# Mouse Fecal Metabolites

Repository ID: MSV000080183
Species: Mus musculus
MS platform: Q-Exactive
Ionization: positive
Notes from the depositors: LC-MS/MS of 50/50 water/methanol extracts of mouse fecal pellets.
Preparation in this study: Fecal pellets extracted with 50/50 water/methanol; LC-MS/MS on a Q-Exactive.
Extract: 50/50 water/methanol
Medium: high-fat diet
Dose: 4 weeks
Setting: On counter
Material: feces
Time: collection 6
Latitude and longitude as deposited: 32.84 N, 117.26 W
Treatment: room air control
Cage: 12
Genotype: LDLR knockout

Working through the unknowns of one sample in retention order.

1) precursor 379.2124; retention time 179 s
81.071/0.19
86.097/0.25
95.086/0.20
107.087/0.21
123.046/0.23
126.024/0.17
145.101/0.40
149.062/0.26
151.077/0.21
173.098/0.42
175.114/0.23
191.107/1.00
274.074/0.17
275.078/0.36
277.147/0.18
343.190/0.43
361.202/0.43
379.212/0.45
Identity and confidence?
Mass differences fit H2O to 361.202. Small ions: 145.101 C11H13+, 107.087 C8H11+, 95.086 C7H11+, 86.097 C5H12N+, 81.071 C6H9+.

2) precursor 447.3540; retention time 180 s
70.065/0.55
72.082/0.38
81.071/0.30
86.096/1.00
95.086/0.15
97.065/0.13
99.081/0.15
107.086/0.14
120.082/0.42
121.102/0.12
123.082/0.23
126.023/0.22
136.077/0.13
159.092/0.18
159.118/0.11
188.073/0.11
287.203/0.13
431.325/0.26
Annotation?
Small ions: 159.118 C12H15+, 121.102 C9H13+, 107.086 C8H11+, 99.081 C6H11O+, 97.065 C6H9O+, 95.086 C7H11+, 86.096 C5H12N+, 81.071 C6H9+, 72.082 C4H10N+, 70.065 C4H8N+.

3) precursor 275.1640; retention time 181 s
81.071/0.08 C6H9+
95.086/0.09 C7H11+
97.065/0.09 C6H9O+
107.049/0.32 C7H7O+
109.066/0.07 C7H9O+
109.101/0.15 C8H13+
121.066/0.10 C8H9O+
121.102/0.07
133.065/0.20 C9H9O+
147.080/0.60 C10H11O+
148.085/0.08
159.082/0.14
171.118/0.05
173.096/0.21 C12H13O+
229.158/0.35 C16H21O+ (CH2O2 lost)
231.178/0.08
232.184/0.08
275.163/1.00 C17H23O3+ precursor
What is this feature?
[M+H]+ of C17H22O3; best candidate, uncertain: Podocarpic acid, CC1(C(=O)O)CCCC2(C)c3cc(O)ccc3CCC12.
Chance of each structure for C17H22O3 [M+H]+: Podocarpic acid, CC1(C(=O)O)CCCC2(C)c3cc(O)ccc3CCC12 54% | 13-Hydroxy-8,11,13-podocarpatrien-18-oic acid, CC1(C(=O)O)CCCC2(C)c3ccc(O)cc3CCC12 16% | something else 30%

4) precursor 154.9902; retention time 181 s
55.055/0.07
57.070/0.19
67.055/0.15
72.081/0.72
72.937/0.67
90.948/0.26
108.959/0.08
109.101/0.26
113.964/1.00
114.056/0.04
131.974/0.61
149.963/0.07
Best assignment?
Likely iron adduct ion: FeC4H7N2O+.

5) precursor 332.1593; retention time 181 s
81.070/0.04 C6H9+
107.085/0.05 C8H11+
109.101/0.04 C8H13+
121.101/0.05 C9H13+
130.065/0.08 C9H8N+
133.101/0.04 C10H13+
145.103/0.04
147.080/0.03 C10H11O+
159.117/0.04 C12H15+
215.179/0.04
251.179/0.06
255.112/0.05 C15H15N2O2+ (C2H7NO2 lost)
269.189/0.08
287.205/0.06
297.184/0.06
314.148/0.08 C17H20N3O3+ (H2O lost)
315.200/0.08
332.159/1.00 C17H22N3O4+ precursor
Which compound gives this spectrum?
C17H22N3O4+; most likely C17H21N3O4 as [M+H]+. No structure assigned. This scan alone may not settle the call.
Chance of each structure for C17H18N2O4 [M+NH4]+: DMCM, CCc1c(C(=O)OC)ncc2[nH]c3cc(OC)c(OC)cc3c12 15% | something else 85%

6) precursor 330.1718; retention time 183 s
81.070/0.25 C6H9+
93.070/0.25 C7H9+
95.085/0.39 C7H11+
107.085/1.00 C8H11+
109.101/0.32 C8H13+
121.101/0.46 C9H13+
126.022/0.29 C2H8NO3S+
133.101/0.17 C10H13+
145.101/0.20 C11H13+
147.117/0.22 C11H15+
149.096/0.18 C10H13O+
149.132/0.93 C11H17+
163.112/0.23 C11H15O+
177.164/0.27 C13H21+
187.148/0.30 C14H19+
205.159/0.71 C14H21O+
208.063/0.21 C7H14NO4S+
267.173/0.20
What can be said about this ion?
Best ion formula, uncertain: C16H28NO4S+. This scan alone may not settle the call.

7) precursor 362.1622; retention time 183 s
95.085/0.12 C7H11+
107.086/0.11 C8H11+
121.101/0.09 C9H13+
126.022/0.11 C2H8NO3S+
135.081/0.13 C9H11O+
148.076/0.46 C9H10NO+
149.096/0.10 C10H13O+
163.148/0.13 C12H19+
166.086/0.53 C9H12NO2+
173.135/0.10 C10H21S+
191.143/0.53 C13H19O+
194.084/0.24 C7H16NO3S+
219.138/1.00 C14H19O2+
220.144/0.17 C14H20O2+•
273.159/0.21
301.153/0.24 C14H23NO6+•
319.164/0.25
344.152/0.17 C16H26NO5S+ (H2O lost)
What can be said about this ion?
Best ion formula, uncertain: C16H28NO6S+. Another ion of the same compound would help confirm this.

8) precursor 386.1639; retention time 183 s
70.065/0.15 C4H8N+
81.071/0.05 C6H9+
86.096/0.13 C5H12N+
95.086/0.06 C7H11+
126.022/0.13 C2H8NO3S+
131.087/0.06
147.082/0.09
165.091/1.00 C10H13O2+
166.095/0.10
180.102/0.22 C10H14NO2+
234.079/0.12 C9H16NO4S+
251.182/0.05 C16H27S+
261.148/0.10 C16H21O3+
269.194/0.05
275.168/0.05
315.200/0.06
368.120/0.17
369.248/0.06
What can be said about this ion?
Best ion formula, uncertain: C18H28NO6S+.
Chance of each structure for C18H27NO6S [M+H]+: alpha-CEHC taurine, Cc1c(C)c2c(c(C)c1O)CCC(C)(CCC(=O)NCCS(=O)(=O)O)O2 50% | something else 50%
